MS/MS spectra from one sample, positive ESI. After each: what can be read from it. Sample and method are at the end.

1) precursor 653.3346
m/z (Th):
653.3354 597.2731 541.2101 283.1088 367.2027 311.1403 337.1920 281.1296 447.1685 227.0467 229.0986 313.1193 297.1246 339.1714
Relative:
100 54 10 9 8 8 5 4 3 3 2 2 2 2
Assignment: Precursor loses C4H8 to 597.2731. Candidate ion formulas, none certain: C34H55O8P2+ 0.43. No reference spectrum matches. RT = 11.7 min

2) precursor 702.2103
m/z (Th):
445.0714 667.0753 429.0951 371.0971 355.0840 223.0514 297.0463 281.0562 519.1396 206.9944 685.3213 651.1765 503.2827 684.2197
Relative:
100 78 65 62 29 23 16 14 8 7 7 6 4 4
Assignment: Likely siloxane background ion. A better scan would help confirm this. Estimated probability 0.93. RT = 11.8 min

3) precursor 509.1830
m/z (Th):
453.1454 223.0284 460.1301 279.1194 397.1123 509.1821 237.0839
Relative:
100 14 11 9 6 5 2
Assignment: Candidate ion formulas, none certain: C26H29N4O5S+ 0.14. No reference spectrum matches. RT = 12.0 min

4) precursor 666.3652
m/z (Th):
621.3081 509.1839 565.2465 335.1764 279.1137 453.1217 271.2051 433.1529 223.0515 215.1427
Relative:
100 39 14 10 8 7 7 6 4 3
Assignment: Precursor loses C2H7N to 621.3081. Candidate ion formulas, none certain: C35H58NO7P2+ 0.52. Top candidate: [M+H]+ of C35H57NO7P2. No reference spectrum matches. RT = 12.0 min

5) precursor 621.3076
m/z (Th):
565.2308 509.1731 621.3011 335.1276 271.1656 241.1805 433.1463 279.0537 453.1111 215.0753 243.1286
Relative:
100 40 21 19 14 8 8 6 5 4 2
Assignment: Ion formula C33H51O7P2+; adduct and structure open. A better scan would help confirm this. Much of the strong signal is not assigned to this ion. RT = 12.1 min

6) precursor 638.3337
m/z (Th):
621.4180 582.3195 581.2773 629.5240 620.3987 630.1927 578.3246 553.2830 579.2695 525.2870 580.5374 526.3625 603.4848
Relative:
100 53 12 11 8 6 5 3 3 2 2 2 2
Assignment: Ion formula C33H54NO7P2+; adduct and structure open. Another ion of the same compound would help confirm this. Much of the strong signal is not assigned to this ion. RT = 12.1 min

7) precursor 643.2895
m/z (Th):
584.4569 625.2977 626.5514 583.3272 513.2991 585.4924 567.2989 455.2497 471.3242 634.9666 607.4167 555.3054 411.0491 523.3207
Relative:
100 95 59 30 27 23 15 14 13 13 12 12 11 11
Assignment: Ion formula C33H50NaO7P2+; adduct and structure open. Another ion of the same compound would help confirm this. RT = 12.2 min

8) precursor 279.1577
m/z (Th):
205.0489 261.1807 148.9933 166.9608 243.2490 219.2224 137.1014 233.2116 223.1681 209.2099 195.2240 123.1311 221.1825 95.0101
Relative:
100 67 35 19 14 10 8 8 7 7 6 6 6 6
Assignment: Tentative composition C16H23O4+. Much of the strong signal is not assigned to this ion. RT = 12.2 min

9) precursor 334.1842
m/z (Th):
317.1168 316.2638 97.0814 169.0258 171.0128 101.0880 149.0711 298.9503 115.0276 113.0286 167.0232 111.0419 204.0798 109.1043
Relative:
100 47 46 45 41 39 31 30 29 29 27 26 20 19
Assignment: Ion formula C15H28NO7+; adduct and structure open. A better scan would help confirm this. Much of the strong signal is not assigned to this ion. RT = 12.3 min

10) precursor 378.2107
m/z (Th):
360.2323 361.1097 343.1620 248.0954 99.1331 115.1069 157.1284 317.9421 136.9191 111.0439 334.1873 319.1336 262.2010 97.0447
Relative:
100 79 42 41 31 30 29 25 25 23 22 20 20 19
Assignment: Tentative composition C17H32NO8+. A better scan would help confirm this. Much of the strong signal is not assigned to this ion. RT = 12.4 min

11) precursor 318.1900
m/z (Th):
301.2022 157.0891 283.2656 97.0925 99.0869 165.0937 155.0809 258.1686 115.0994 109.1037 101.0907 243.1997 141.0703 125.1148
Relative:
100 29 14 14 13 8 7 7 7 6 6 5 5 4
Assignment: Ion formula C15H28NO6+; adduct and structure open. A better scan would help confirm this. Much of the strong signal is not assigned to this ion. RT = 12.4 min

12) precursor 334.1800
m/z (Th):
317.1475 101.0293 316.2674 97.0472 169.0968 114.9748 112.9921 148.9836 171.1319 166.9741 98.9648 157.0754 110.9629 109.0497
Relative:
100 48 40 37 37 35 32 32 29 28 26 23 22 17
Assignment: Fragments with one fitting formula: 169.0968 C8H13N2O2+, 157.0754 C10H9N2+, 109.0497 C3H9O4+. No formula scored well. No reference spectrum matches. RT = 12.5 min

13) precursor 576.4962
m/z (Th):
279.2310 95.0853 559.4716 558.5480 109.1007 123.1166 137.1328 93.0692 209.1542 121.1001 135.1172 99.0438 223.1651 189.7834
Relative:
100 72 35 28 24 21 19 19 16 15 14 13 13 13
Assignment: Precursor loses NH3 to 559.4716. Ion C36H66NO4+, likely [M+NH4]+ of C36H62O4; structure open. Estimated probability 0.78. RT = 12.5 min.
Candidates for C36H62O4 [M+NH4]+, with the chance of each: FAHFA 18:2/18:2, CCCCCC=CCC=CCCCCCCCC(=O)OC(C=CCC=CCCCCC)CCCCCCC(=O)O 0.07 | CCCCCC=CCC=CCCCCCCCC(=O)OC(C=CC=CCCCCCCCC(=O)O)CCCCC 0.06 | CCCCCC=CCC=CCCCCCCCC(=O)OC(CC=CCC=CCCCCCCCC(=O)O)CCC 0.06 | CCCCCC=CCC=CCCCCCCCC(=O)OC(CCCCCCC=CCC=CCCCCC)C(=O)O 0.05 | CCC=CCC=CCC=CCCCCCCCC(=O)OC(CC=CCCCCCCCC(=O)O)CCCCCC (in silico) 0.03 | something else 0.73

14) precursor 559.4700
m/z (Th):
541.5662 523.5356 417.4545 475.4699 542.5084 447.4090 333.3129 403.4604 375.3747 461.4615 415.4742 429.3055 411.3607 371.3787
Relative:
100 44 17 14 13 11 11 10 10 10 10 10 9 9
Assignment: Tentative composition C36H63O4+. A better scan would help confirm this. Much of the strong signal is not assigned to this ion. RT = 12.6 min

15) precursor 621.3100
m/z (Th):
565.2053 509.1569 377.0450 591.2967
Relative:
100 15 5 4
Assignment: Tentative composition C33H51O7P2+. A better scan would help confirm this. Much of the strong signal is not assigned to this ion. RT = 12.8 min

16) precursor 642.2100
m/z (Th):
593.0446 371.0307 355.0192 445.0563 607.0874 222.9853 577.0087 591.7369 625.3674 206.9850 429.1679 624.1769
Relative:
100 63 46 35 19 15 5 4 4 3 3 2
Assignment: Likely siloxane background ion. A better scan would help confirm this. Estimated probability 0.93. RT = 12.9 min

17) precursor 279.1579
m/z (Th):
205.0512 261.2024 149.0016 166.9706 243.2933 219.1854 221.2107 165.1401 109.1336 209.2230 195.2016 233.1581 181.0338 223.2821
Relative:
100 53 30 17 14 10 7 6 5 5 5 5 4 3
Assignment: Ion formula C16H23O4+; adduct and structure open. A better scan would help confirm this. Much of the strong signal is not assigned to this ion. RT = 12.9 min

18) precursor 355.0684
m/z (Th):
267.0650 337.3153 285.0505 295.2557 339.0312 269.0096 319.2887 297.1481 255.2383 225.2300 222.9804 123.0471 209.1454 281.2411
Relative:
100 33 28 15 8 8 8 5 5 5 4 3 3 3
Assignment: Likely siloxane background ion. A better scan would help confirm this. Estimated probability 0.93. RT = 13.0 min

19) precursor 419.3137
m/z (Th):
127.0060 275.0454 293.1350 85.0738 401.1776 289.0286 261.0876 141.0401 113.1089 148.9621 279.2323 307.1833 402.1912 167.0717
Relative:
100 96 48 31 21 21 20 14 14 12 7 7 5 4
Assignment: Ion formula C26H43O4+; adduct and structure open. A better scan would help confirm this. Much of the strong signal is not assigned to this ion. RT = 13.0 min

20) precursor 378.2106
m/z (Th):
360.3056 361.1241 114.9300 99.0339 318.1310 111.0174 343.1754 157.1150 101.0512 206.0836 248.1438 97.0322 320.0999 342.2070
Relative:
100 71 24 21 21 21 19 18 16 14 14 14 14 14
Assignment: Precursor loses H2O + NH3 to 343.1754. Tentative composition C17H32NO8+. A better scan would help confirm this. Much of the strong signal is not assigned to this ion. RT = 13.2 min

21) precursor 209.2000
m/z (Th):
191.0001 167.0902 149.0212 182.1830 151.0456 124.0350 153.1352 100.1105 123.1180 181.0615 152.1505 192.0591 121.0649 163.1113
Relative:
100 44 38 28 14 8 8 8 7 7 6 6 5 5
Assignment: Tentative composition C13H25N2+. The call may need more than this one scan. Much of the strong signal is not assigned to this ion. RT = 13.4 min

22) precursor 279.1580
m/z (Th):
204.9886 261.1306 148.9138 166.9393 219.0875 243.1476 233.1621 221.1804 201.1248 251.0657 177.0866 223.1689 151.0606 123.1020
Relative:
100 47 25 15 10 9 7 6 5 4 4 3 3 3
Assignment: Ion formula C16H23O4+; adduct and structure open. A better scan would help confirm this. Much of the strong signal is not assigned to this ion. RT = 13.5 min

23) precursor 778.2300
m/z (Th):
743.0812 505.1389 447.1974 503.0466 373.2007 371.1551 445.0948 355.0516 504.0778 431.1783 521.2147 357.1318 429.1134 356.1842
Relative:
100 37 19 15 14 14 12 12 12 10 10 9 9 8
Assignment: Likely siloxane background ion. A better scan would help confirm this. Estimated probability 0.82. RT = 13.6 min

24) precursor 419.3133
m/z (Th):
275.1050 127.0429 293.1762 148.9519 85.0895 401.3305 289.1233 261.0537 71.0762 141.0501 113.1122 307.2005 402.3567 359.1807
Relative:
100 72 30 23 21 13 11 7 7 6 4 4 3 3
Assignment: Ion formula C26H43O4+; adduct and structure open. A better scan would help confirm this. Much of the strong signal is not assigned to this ion. RT = 13.7 min

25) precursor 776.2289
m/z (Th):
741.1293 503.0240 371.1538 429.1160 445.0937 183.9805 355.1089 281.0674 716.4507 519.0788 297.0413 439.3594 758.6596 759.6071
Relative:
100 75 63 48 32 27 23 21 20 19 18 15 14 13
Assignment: Likely siloxane background ion. A better scan would help confirm this. Estimated probability 0.93. RT = 13.8 min

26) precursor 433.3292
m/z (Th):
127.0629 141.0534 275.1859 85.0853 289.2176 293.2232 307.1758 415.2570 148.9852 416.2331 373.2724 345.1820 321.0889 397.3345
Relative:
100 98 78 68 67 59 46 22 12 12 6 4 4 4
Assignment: Tentative composition C27H45O4+. Much of the strong signal is not assigned to this ion. RT = 13.8 min

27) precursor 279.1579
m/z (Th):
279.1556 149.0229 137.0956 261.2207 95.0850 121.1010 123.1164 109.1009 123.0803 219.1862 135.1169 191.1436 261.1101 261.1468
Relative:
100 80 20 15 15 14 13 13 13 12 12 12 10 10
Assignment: Ion C16H23O4+, likely [M+H]+ of C16H22O4; structure open. Estimated probability 0.86. RT = 13.9 min.
Candidates for C16H22O4 [M+H]+, with the chance of each: Dibutyl phthalate, CCCCOC(=O)c1ccccc1C(=O)OCCCC 0.12 | Octyl hydrogen phthalate, CCCCCCCCOC(=O)c1ccccc1C(=O)O 0.04 | something else 0.84

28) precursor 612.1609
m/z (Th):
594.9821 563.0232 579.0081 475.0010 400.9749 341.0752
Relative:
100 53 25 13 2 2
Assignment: Likely siloxane background ion. A better scan would help confirm this. Estimated probability 0.93. RT = 13.9 min

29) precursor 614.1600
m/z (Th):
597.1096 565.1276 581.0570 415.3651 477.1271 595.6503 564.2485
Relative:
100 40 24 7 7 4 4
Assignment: Likely siloxane background ion. A better scan would help confirm this. Estimated probability 0.93. RT = 14.0 min

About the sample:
Source: Homo sapiens
Instrument: LTQ Velos ETD
Sample metadata: clinical group: undiagnosed disease network participant (proband or relative); method: LC-MS/MS lipidomics positive mode; material: blood plasma
Title: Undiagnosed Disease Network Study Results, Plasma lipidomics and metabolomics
